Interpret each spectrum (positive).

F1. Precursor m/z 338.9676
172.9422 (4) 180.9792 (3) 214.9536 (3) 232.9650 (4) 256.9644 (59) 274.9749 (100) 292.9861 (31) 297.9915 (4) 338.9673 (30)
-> Reads as inorganic or metal-containing ion. Confidence 0.80. It comes off at 0.1 min.

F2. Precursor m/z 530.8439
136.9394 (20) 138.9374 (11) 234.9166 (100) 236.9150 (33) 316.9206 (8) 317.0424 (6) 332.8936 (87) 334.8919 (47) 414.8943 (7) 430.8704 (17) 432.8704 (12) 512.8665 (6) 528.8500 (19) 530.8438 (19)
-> Reads as inorganic or metal-containing ion. Confidence 0.80. It comes off at 0.4 min.

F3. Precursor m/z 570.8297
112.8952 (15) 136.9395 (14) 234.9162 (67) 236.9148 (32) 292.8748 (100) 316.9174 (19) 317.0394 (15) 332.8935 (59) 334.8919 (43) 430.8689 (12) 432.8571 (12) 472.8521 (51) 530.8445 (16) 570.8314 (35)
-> Reads as inorganic or metal-containing ion. Confidence 0.80. It comes off at 0.4 min.

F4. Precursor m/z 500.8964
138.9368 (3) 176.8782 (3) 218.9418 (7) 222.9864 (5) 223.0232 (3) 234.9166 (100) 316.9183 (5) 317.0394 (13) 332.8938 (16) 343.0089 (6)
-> Reads as inorganic or metal-containing ion. Confidence 0.65. It comes off at 0.5 min.

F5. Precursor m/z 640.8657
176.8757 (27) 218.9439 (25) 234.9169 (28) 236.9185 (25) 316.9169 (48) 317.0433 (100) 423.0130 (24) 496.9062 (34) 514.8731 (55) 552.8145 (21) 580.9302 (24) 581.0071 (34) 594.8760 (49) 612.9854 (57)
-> Reads as inorganic or metal-containing ion. Confidence 0.65. It comes off at 0.5 min.

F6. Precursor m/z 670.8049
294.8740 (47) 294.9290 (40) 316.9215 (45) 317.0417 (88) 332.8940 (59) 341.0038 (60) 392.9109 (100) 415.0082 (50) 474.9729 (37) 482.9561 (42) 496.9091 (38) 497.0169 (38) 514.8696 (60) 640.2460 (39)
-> Reads as inorganic or metal-containing ion. Confidence 0.65. It comes off at 0.5 min.

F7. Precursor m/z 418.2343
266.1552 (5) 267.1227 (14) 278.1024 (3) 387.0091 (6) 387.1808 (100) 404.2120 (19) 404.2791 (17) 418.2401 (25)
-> Tentative formulas, best first: C22H32N3O5+ (score 0.15, explains 45%); C20H37NO6P+ (score 0.08, explains 45%). It comes off at 0.6 min.

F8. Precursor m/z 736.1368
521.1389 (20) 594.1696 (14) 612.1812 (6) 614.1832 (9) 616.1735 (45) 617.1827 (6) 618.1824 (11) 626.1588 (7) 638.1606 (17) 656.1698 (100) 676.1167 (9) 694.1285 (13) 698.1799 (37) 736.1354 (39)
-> Losses from the precursor: C2H2O to 694.1285, HPO3 to 656.1698, H3PO4 to 638.1606. It comes off at 0.7 min.

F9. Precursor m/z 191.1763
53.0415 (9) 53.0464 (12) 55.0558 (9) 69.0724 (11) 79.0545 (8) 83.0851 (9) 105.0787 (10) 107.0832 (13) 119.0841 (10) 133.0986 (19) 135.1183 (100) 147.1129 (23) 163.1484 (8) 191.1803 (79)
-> Fragments with one fitting formula: 147.1129 C6H15N2O2+, 83.0851 C6H11+. It comes off at 0.9 min.

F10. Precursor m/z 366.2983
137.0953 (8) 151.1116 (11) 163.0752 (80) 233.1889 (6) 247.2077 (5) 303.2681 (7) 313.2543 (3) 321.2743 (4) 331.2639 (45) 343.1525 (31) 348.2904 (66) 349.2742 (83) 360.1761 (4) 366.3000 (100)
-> Ion formula probably C22H40NO3+. Confidence 0.51. It comes off at 1.0 min.
Peaks: 137.0953: C9H13O+; 151.1116: C10H15O+; 163.0752: C10H11O2+; 233.1889: C16H25O+; 303.2681: C21H35O+ (CH5NO2 lost); 313.2543: C22H33O+ (2 H2O + NH3 lost); 331.2639: C22H35O2+ (H2O + NH3 lost); 348.2904: C22H38NO2+ (H2O lost); 349.2742: C22H37O3+ (NH3 lost); 366.3000: C22H40NO3+ (precursor)

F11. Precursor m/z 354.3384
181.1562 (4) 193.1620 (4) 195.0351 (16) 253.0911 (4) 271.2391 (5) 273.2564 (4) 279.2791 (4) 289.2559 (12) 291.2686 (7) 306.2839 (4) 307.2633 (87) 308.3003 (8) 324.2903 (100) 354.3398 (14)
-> Ion formula probably C22H44NO2+. Much of the strong signal is not assigned to this ion. It comes off at 1.4 min.

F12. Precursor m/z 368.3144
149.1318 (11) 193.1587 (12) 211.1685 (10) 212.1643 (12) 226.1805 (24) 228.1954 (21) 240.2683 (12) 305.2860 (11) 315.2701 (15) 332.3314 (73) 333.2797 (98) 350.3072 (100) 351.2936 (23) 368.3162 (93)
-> Ion C22H42NO3+, likely [M+H]+ of C22H41NO3; structure open. Confidence 0.74. It comes off at 1.6 min.
Peaks: 149.1318: C11H17+; 193.1587: C13H21O+; 211.1685: C13H23O2+; 212.1643: C12H22NO2+; 226.1805: C13H24NO2+; 228.1954: C13H26NO2+; 240.2683: C16H34N+; 305.2860: C21H37O+ (CH5NO2 lost); 315.2701: C22H35O+ (2 H2O + NH3 lost); 333.2797: C22H37O2+ (H2O + NH3 lost); 350.3072: C22H40NO2+ (H2O lost); 368.3162: C22H42NO3+ (precursor)

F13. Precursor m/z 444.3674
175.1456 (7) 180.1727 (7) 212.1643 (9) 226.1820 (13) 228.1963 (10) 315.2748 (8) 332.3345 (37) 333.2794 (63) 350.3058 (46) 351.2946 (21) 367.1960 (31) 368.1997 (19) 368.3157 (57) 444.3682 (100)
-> Tentative formulas, best first: C25H50NO5+ (score 0.18, explains 46%). It comes off at 1.6 min.

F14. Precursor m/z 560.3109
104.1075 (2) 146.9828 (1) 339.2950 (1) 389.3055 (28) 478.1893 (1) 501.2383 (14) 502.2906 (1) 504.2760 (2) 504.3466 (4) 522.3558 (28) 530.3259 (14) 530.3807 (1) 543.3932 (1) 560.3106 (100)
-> A weak lead: LPC 18:1, C26H52NO7P, [M+K]+. Another ion of the same compound would help confirm this. Confidence 0.61. It comes off at 1.8 min.
Peaks: 104.1075: C5H14NO+; 389.3055: C25H41O3+; 501.2383: C23H43KO7P+ (C3H9N lost); 504.3466: C26H51NO6P+ (HKO lost); 560.3106: C26H52KNO7P+ (precursor)

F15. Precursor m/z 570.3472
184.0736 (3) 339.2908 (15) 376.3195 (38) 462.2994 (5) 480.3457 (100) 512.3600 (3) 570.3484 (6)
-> Tentative formulas, best first: C30H52NO7S+ (score 0.56, explains 92%). Top candidate: [M+H]+ of C30H51NO7S. If C30H52NO7S+: fragments: 462.2994 C30H40NO3+, 376.3195 C24H42NO2+, 339.2908 C21H39O3+. It comes off at 1.9 min.

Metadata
Organism: Rattus norvegicus
Preparation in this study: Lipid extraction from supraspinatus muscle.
Run details: time: 30 days after surgery; health: rotator cuff tear; material: supraspinatus muscle; setting: right shoulder
Study: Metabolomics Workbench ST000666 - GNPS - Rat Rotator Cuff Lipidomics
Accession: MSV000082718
